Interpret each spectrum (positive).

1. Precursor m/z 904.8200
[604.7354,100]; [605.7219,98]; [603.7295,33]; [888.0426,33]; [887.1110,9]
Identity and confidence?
Tentative composition C57H108NO6+. What was isolated is the M+2 isotope of that ion. Observed at 71.4 min.

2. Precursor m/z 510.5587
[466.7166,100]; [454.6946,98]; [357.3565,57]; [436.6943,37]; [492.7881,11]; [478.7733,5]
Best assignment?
Composition C34H72NO+; not identified further. A better scan would help confirm this. Observed at 71.5 min.

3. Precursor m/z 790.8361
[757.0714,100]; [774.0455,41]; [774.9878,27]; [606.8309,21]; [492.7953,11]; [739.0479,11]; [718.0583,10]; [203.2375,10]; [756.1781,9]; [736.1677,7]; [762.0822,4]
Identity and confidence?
Tentative composition C53H108NO2+. A better scan would help confirm this. Some main peaks are unassigned, so the spectrum may be mixed. Observed at 71.6 min.

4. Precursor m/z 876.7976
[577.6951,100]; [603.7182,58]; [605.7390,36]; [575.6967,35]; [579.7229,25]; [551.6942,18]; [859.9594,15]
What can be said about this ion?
Composition C55H106NO6+; not identified further. A better scan would help confirm this. Observed at 71.7 min.

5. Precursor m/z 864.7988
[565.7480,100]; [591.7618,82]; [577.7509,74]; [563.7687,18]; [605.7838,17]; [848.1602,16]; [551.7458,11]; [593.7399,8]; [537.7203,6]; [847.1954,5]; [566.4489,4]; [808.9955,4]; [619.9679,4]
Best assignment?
Composition C54H106NO6+; not identified further. A better scan would help confirm this. Observed at 71.7 min.

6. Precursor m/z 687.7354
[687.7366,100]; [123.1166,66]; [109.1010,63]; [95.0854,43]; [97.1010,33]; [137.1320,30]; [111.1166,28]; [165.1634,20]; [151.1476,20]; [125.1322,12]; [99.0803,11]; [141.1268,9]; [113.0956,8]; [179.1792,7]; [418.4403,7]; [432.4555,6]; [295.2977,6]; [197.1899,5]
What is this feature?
Tentative formulas, best first: C48H95O+ (score 0.53, explains 94%). Top candidate: [M+H]+ of C48H94O. Under C48H95O+: fragments: 295.2977 C20H39O+, 197.1899 C13H25O+, 179.1792 C13H23+, 165.1634 C12H21+, 151.1476 C11H19+, 141.1268 C9H17O+, 137.1320 C10H17+, 125.1322 C9H17+, 123.1166 C9H15+, 113.0956 C7H13O+, 111.1166 C8H15+, 109.1010 C8H13+, 99.0803 C6H11O+, 97.1010 C7H13+, 95.0854 C7H11+. Observed at 71.8 min.

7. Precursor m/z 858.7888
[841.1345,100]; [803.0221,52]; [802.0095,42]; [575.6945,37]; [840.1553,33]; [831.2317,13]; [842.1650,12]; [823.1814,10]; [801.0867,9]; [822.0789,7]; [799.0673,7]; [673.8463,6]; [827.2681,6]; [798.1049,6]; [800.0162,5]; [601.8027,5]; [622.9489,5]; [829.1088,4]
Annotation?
Tentative composition C55H104NO5+. A better scan would help confirm this. Observed at 71.8 min.

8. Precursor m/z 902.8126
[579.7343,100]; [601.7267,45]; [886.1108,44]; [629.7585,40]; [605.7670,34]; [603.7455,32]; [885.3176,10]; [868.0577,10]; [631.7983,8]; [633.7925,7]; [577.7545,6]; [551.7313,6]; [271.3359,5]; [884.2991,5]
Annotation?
Composition C57H108NO6+; not identified further. Observed at 71.9 min.

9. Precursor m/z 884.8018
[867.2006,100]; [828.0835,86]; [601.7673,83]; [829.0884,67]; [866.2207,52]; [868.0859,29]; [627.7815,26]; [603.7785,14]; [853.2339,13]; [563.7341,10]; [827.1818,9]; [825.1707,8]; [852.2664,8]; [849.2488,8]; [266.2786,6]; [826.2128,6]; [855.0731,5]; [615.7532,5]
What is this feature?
Tentative composition C57H106NO5+. A better scan would help confirm this. Observed at 72.0 min.

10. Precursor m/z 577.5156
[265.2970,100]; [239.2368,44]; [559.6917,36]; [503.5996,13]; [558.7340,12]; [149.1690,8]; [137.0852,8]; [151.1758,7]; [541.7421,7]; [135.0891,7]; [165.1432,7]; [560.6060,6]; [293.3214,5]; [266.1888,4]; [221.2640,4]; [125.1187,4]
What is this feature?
Composition C37H69O4+; not identified further. A better scan would help confirm this. Observed at 72.2 min.

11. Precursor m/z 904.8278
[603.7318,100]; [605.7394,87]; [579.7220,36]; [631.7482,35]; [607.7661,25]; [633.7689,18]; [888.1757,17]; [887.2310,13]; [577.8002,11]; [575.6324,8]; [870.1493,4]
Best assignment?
Tentative composition C57H110NO6+. Observed at 72.4 min.

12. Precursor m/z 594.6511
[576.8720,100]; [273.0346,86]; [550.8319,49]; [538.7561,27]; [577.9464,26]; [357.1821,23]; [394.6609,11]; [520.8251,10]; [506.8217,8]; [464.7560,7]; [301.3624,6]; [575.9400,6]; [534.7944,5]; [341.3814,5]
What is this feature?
Composition C40H84NO+; not identified further. A better scan would help confirm this. Observed at 73.4 min.

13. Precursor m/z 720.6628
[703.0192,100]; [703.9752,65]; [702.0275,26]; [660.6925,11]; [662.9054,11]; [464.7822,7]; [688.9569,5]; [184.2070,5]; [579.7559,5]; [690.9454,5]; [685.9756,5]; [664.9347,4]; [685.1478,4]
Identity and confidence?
Tentative composition C49H86NO2+. A better scan would help confirm this. Observed at 73.7 min.

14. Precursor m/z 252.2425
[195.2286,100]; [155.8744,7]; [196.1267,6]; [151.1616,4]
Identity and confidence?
Composition C15H30N3+; not identified further. A better scan would help confirm this. Some main peaks are unassigned, so the spectrum may be mixed. Observed at 73.7 min.

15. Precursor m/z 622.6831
[300.3252,100] "C19H42NO+"; [298.3098,11] "C19H40NO+"; [354.3719,11] "C23H48NO+"; [282.3148,8] "C19H40N+"; [267.2674,7] "C18H35O+"; [296.3305,7] "C20H42N+"; [323.3301,6] "C22H43O+"; [352.3925,6] "C24H50N+"; [310.3459,5] "C21H44N+"; [356.3872,5] "C23H50NO+"
Best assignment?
Tentative composition C42H88NO+. (p = 0.67). Observed at 74.0 min.

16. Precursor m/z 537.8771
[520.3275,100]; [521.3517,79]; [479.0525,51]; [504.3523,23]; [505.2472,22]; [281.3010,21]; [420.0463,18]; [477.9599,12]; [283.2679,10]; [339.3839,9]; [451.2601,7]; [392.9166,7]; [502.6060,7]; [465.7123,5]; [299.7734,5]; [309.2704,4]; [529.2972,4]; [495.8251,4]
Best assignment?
Reads as inorganic or metal-containing ion. A better scan would help confirm this. (p = 0.78). Observed at 74.2 min.

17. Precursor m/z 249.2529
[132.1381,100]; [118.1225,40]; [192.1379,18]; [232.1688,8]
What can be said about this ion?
Small ions: 132.1381 C7H18NO+, 118.1225 C6H16NO+. Observed at 74.5 min.

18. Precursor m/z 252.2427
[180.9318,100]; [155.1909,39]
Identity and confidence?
Composition C15H30N3+; not identified further. A better scan would help confirm this. Some main peaks are unassigned, so the spectrum may be mixed. Observed at 74.8 min.

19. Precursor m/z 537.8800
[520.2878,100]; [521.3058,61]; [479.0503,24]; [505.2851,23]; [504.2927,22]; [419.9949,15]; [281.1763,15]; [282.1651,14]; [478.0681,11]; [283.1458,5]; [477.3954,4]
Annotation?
Reads as inorganic or metal-containing ion. A better scan would help confirm this. (p = 0.78). Observed at 75.4 min.

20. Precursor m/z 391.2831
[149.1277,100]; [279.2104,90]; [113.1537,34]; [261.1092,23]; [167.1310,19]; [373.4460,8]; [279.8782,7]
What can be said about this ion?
Tentative composition C24H39O4+. A better scan would help confirm this. Some main peaks are unassigned, so the spectrum may be mixed. Observed at 75.4 min.

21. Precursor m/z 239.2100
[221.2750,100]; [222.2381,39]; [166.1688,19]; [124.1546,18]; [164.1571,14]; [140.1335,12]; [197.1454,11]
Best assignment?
Composition C14H27N2O+; not identified further. A better scan would help confirm this. Some main peaks are unassigned, so the spectrum may be mixed. Observed at 75.5 min.

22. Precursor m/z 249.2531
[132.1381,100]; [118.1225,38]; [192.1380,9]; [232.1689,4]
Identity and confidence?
Small ions: 132.1381 C7H18NO+, 118.1225 C6H16NO+. Observed at 75.5 min.

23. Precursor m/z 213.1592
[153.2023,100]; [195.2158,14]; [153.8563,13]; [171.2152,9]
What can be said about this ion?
Tentative composition C11H21N2O2+. Some main peaks are unassigned, so the spectrum may be mixed. Observed at 75.5 min.

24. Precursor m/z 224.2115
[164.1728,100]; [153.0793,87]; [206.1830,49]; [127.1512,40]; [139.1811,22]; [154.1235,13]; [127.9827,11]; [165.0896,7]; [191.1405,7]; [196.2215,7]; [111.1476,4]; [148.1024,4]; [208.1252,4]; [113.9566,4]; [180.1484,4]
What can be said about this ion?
Composition C13H26N3+; not identified further. A better scan would help confirm this. Some main peaks are unassigned, so the spectrum may be mixed. Observed at 75.5 min.

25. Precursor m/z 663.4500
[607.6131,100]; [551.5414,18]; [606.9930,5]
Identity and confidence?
Composition C42H64O4P+; not identified further. A better scan would help confirm this. Some main peaks are unassigned, so the spectrum may be mixed. Observed at 75.6 min.

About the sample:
Organism: Homo sapiens
MS platform: LTQ Orbitrap Velos
Method: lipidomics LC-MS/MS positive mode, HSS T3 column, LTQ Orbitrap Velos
Treatment: mock infection
Time: 0 h
Material: primary human airway epithelial cells
Dataset: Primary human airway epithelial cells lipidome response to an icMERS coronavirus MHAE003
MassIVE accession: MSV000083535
